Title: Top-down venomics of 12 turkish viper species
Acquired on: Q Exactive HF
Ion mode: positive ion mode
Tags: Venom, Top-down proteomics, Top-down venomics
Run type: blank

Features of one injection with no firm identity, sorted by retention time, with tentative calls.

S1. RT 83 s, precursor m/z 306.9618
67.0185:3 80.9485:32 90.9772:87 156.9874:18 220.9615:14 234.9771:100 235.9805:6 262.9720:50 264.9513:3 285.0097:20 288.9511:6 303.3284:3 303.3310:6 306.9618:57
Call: Likely inorganic or metal-containing ion.

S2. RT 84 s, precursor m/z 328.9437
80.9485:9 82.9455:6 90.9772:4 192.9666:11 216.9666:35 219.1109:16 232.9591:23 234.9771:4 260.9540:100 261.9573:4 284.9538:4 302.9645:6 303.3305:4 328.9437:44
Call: Likely inorganic or metal-containing ion.

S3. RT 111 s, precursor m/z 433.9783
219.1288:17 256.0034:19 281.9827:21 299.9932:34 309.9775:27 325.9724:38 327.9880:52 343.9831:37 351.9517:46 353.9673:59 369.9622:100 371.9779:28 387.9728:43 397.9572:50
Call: Likely inorganic or metal-containing ion.
